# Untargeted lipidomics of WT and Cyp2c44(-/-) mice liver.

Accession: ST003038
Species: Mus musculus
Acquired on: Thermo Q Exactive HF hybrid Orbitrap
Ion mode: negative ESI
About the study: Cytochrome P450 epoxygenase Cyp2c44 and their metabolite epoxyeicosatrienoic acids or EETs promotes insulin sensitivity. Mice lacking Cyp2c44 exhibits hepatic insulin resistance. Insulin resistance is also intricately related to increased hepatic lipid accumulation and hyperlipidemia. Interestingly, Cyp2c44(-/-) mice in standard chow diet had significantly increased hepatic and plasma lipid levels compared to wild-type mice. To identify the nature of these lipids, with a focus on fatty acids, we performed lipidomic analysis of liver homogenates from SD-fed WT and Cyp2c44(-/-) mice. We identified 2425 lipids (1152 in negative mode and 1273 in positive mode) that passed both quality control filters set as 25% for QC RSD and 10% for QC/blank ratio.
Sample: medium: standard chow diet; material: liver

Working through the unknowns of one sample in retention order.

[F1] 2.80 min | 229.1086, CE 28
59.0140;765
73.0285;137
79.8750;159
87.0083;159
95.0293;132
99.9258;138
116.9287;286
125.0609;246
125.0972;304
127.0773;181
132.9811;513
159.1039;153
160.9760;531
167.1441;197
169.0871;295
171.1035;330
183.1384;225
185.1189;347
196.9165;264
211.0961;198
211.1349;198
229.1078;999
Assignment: Best ion formula, uncertain: C11H17O5-. The spectrum may be mixed.

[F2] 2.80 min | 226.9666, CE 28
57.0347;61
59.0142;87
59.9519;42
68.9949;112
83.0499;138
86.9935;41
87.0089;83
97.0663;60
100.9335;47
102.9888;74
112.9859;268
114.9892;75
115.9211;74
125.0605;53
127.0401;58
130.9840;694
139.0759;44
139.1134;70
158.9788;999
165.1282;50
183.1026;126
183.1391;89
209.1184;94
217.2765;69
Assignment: No formula scored well. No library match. The spectrum may be mixed.

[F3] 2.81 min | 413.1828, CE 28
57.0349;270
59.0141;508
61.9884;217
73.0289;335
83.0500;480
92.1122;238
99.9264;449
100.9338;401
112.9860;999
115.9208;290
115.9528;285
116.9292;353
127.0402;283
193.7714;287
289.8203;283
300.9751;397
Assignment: Small ions: 127.0402 C6H7O3-, 59.0141 C2H3O2-, 57.0349 C3H5O-. No formula scored well. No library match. The spectrum may be mixed.

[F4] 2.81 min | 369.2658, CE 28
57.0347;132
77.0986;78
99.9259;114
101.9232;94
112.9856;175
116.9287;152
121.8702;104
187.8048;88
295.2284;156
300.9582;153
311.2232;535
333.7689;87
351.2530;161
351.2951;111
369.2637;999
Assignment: Best ion formula, uncertain: C21H37O5-. The spectrum may be mixed.

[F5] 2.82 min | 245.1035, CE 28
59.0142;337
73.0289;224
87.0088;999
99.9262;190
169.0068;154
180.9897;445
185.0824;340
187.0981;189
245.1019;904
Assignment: Precursor loses C2H4O2 to 185.0824. Small ions: 87.0088 C3H3O3-, 59.0142 C2H3O2-. No formula scored well. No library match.

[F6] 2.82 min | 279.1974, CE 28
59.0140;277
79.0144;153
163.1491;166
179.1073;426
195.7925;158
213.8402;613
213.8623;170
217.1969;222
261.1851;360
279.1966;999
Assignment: Ion formula C17H27O3-; adduct and structure open. The spectrum may be mixed.

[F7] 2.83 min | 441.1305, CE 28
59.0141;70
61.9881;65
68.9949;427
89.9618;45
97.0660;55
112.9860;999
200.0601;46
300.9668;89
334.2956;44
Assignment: Small ions: 97.0660 C6H9O-, 59.0141 C2H3O2-. No formula scored well. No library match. The spectrum may be mixed.

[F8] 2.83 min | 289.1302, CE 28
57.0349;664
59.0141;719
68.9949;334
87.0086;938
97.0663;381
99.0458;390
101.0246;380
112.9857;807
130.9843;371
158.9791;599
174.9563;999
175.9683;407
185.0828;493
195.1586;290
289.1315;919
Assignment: Reads as magnesium adduct ion (MgC12H24NO3Cl-).

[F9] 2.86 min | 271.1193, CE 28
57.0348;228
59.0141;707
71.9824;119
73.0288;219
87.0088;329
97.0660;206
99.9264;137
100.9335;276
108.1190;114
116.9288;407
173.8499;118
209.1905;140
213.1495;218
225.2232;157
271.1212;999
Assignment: Best ion formula, uncertain: C13H19O6-. The spectrum may be mixed.
Fragment ions: m/z 271.1212 precursor; m/z 97.0660 C6H9O-; m/z 87.0088 C3H3O3-; m/z 73.0288 C3H5O2-; m/z 59.0141 C2H3O2-; m/z 57.0348 C3H5O-

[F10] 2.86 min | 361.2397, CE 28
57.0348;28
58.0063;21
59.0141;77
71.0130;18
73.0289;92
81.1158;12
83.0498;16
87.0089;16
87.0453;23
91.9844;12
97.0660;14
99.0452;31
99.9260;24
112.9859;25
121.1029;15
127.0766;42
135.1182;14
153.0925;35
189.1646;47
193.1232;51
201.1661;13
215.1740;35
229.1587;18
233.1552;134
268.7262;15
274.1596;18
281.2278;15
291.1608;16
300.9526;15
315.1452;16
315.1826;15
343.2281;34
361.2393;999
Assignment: A weak lead: FA 22:5;O2, C22H34O4, [M-H]-.
Fragment ions: m/z 361.2393 precursor; m/z 343.2281 C22H31O3- (H2O lost); m/z 291.1608 C17H23O4- (C5H10 lost); m/z 281.2278 C21H29- (CH4O4 lost); m/z 233.1552 C15H21O2-; m/z 201.1661 C15H21-; m/z 193.1232 C12H17O2-; m/z 189.1646 C14H21-; m/z 153.0925 C9H13O2-; m/z 135.1182 C10H15-; m/z 127.0766 C7H11O2-; m/z 121.1029 C9H13-; m/z 99.0452 C5H7O2-; m/z 97.0660 C6H9O-; m/z 87.0453 C4H7O2-; m/z 87.0089 C3H3O3-; m/z 83.0498 C5H7O-; m/z 73.0289 C3H5O2-; m/z 59.0141 C2H3O2-; m/z 57.0348 C3H5O-

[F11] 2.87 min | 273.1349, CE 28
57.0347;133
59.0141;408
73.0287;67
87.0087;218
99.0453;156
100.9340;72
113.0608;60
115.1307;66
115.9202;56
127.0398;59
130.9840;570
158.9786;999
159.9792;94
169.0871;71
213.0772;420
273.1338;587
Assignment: Ion formula C13H21O6-; adduct and structure open. This ion alone may not settle the call. The spectrum may be mixed.

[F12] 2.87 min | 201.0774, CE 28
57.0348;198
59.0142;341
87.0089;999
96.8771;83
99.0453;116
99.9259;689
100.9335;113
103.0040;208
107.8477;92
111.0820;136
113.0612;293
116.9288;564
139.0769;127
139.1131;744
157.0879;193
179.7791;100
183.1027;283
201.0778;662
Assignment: Best ion formula, uncertain: C9H13O5-. This spectrum alone may not be enough to confirm it. The spectrum may be mixed.
Fragment ions: m/z 201.0778 precursor; m/z 157.0879 C8H13O3- (CO2 lost); m/z 139.0769 C8H11O2- (CH2O3 lost); m/z 113.0612 C6H9O2- (C3H4O3 lost); m/z 111.0820 C7H11O- (C2H2O4 lost); m/z 103.0040 C3H3O4- (C6H10O lost); m/z 99.0453 C5H7O2-; m/z 87.0089 C3H3O3-; m/z 59.0142 C2H3O2-; m/z 57.0348 C3H5O-

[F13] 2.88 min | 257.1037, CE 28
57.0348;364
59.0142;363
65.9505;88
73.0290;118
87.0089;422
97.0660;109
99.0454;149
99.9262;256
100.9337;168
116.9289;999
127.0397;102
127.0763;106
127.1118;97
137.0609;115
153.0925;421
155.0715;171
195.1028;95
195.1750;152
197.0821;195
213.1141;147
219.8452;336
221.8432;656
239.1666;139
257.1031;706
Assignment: Best ion formula, uncertain: C12H17O6-. A better scan would help confirm this. The spectrum may be mixed.
Fragment ions: m/z 257.1031 precursor; m/z 213.1141 C11H17O4- (CO2 lost); m/z 197.0821 C10H13O4- (C2H4O2 lost); m/z 195.1028 C11H15O3- (CH2O3 lost); m/z 155.0715 C8H11O3-; m/z 153.0925 C9H13O2-; m/z 137.0609 C8H9O2-; m/z 127.0763 C7H11O2-; m/z 127.0397 C6H7O3-; m/z 99.0454 C5H7O2-; m/z 97.0660 C6H9O-; m/z 87.0089 C3H3O3-; m/z 73.0290 C3H5O2-; m/z 59.0142 C2H3O2-; m/z 57.0348 C3H5O-

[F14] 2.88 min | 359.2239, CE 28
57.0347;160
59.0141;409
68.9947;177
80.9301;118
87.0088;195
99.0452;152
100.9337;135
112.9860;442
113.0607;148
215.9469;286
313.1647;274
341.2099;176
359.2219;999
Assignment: Ion formula C22H31O4-; adduct and structure open. A better scan would help confirm this.

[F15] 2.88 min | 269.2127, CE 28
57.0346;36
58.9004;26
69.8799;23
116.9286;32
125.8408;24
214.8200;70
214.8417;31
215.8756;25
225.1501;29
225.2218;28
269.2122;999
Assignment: Best ion formula, uncertain: C16H29O3-. The spectrum may be mixed.

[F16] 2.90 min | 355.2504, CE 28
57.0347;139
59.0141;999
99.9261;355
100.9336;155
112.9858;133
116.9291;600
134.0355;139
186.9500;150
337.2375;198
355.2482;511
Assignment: Best ion formula, uncertain: C20H35O5-. A better scan would help confirm this. The spectrum may be mixed.
